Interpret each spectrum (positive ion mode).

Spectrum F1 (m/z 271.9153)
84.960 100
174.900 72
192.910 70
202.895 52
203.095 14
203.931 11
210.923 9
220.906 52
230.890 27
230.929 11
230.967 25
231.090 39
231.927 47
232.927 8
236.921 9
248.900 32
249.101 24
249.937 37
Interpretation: Likely inorganic or metal-containing ion. Estimated probability 0.80. Eluted at 1.3 min.

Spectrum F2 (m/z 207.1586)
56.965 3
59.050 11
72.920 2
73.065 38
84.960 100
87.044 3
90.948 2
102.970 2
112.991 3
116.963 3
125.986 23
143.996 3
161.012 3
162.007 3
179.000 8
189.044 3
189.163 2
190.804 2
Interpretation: Main product ions: 73.065 C4H9O+, 59.050 C3H7O+. C10H23O4+; most likely C10H22O4 as [M+H]+. No structure assigned. Some main peaks are unassigned, so the spectrum may be mixed. Eluted at 1.3 min.

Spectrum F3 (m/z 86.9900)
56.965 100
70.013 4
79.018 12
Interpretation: Likely inorganic or metal-containing ion. Estimated probability 0.80. Eluted at 1.1 min.

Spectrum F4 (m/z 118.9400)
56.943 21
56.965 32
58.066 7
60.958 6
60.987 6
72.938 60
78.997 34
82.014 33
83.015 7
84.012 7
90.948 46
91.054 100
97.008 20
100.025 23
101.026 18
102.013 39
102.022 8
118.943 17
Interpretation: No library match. Formula: undetermined. Eluted at 1.0 min.

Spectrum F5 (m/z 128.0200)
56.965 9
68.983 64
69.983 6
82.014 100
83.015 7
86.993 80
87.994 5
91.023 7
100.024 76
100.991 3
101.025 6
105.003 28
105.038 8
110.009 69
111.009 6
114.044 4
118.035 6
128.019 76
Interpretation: Likely magnesium adduct ion: MgC3H6NO3+. Estimated probability 0.56. Eluted at 1.2 min.

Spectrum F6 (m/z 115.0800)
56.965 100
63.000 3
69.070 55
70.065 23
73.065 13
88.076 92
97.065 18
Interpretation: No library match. Formula: undetermined. Eluted at 1.0 min.

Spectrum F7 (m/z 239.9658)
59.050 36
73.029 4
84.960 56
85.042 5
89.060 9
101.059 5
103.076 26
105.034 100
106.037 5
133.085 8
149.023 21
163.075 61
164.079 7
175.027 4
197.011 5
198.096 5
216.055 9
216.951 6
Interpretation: Likely inorganic or metal-containing ion. A better scan would help confirm this. Estimated probability 0.78. Eluted at 1.1 min.

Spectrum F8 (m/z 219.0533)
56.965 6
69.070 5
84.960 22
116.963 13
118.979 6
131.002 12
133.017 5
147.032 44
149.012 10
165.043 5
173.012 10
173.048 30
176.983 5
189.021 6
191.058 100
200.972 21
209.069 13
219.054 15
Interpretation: Likely calcium adduct ion: CaC8H14NO2Na+. Estimated probability 0.74. Eluted at 1.0 min.

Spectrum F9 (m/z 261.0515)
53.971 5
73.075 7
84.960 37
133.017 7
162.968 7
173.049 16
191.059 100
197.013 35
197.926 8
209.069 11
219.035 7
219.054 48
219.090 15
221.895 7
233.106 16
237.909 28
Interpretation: Likely inorganic or metal-containing ion. A better scan would help confirm this. Estimated probability 0.78. Eluted at 1.4 min.

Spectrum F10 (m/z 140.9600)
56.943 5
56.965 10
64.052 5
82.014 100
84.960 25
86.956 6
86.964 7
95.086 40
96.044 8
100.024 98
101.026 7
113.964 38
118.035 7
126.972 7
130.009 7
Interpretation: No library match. Formula: undetermined. Eluted at 1.3 min.

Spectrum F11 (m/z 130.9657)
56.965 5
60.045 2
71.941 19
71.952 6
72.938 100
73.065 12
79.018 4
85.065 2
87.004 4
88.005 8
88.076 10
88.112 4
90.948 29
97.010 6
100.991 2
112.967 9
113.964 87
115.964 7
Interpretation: Likely iron adduct ion: FeC2H5NO2+. Estimated probability 0.97. Eluted at 1.0 min.

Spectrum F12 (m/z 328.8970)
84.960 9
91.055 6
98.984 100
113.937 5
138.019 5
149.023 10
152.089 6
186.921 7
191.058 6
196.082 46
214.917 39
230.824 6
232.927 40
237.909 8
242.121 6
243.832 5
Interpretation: Likely inorganic or metal-containing ion. Estimated probability 0.80. Eluted at 1.3 min.

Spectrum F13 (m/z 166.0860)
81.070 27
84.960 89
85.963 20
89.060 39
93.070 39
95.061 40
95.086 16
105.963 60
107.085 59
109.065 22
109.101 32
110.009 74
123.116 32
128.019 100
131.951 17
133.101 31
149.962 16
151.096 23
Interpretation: Peaks explained: 109.065 C7H9O+, 107.085 C8H11+, 95.086 C7H11+, 93.070 C7H9+, 81.070 C6H9+. Best ion formula, uncertain: C9H12NO2+. Some main peaks are unassigned, so the spectrum may be mixed. Eluted at 1.4 min.

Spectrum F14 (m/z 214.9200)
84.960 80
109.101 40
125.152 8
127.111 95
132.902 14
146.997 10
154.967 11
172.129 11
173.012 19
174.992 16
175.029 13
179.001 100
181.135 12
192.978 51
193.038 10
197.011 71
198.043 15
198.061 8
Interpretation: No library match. Formula: undetermined. Eluted at 1.3 min.

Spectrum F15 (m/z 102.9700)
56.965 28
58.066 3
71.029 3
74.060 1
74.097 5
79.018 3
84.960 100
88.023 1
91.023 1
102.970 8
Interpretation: Likely inorganic or metal-containing ion. A better scan would help confirm this. Estimated probability 0.78. Eluted at 1.0 min.

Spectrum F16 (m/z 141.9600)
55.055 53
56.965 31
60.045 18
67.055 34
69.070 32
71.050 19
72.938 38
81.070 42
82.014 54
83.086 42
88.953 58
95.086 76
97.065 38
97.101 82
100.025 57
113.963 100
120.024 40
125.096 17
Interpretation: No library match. Formula: undetermined. Eluted at 1.4 min.

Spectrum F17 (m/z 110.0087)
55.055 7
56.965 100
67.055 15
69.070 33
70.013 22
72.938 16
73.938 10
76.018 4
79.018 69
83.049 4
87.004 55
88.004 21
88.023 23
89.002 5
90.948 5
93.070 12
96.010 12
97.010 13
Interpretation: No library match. Formula: undetermined. Eluted at 1.0 min.

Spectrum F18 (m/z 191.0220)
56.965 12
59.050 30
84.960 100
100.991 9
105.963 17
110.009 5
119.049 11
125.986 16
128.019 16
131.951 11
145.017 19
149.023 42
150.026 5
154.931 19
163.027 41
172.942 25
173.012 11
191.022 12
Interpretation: Likely calcium adduct ion: CaC5H11O5+. Estimated probability 0.63. Eluted at 1.0 min.

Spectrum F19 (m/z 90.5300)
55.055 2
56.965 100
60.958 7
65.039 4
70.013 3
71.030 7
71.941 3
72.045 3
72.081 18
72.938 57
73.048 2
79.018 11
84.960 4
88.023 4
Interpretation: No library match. Formula: undetermined. Eluted at 1.0 min.

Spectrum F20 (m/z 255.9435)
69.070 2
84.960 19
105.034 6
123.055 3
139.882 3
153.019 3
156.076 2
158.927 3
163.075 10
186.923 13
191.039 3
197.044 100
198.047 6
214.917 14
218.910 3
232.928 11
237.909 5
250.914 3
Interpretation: Likely inorganic or metal-containing ion. A better scan would help confirm this. Estimated probability 0.78. Eluted at 1.4 min.

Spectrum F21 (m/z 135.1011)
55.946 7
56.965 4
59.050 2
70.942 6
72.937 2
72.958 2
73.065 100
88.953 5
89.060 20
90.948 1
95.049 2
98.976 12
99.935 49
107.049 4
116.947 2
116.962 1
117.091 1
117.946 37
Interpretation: Assigned ions: 89.060 C4H9O2+, 73.065 C4H9O+. Likely 2-(2-Ethoxyethoxy)ethanol, CCOCCOCCO (C6H14O3, [M+H]+). Estimated probability 0.79. Eluted at 1.1 min.
Structure candidates for C6H14O3 [M+H]+, most likely first: 2-(2-Ethoxyethoxy)ethanol, CCOCCOCCO, p=79%; something else, p=21%

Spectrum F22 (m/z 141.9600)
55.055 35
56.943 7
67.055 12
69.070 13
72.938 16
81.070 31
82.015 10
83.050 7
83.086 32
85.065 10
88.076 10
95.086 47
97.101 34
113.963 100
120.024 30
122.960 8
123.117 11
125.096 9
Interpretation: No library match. Formula: undetermined. Eluted at 1.0 min.

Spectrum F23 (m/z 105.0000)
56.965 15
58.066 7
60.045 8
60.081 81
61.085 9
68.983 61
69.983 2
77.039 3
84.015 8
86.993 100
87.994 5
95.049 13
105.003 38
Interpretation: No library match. Formula: undetermined. Eluted at 1.3 min.

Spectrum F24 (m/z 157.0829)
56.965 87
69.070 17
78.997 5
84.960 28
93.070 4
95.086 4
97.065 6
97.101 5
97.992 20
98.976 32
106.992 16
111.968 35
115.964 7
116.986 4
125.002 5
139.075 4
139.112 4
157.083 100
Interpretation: Best ion formula, uncertain: C6H14NaO3+. A better scan would help confirm this. Some main peaks are unassigned, so the spectrum may be mixed. Eluted at 1.3 min.

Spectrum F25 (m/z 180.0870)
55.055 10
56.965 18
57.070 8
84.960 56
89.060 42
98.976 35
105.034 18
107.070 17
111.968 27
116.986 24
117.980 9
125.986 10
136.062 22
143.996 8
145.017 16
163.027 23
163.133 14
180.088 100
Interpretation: Best ion formula, uncertain: C6H14NO5+. A better scan would help confirm this. Some main peaks are unassigned, so the spectrum may be mixed. Eluted at 1.3 min.

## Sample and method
Organisms in the study include: Bacteria, Fungi
Instrument: Q Exactive Plus
Setting: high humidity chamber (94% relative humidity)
Material: building material coupon swab
Study: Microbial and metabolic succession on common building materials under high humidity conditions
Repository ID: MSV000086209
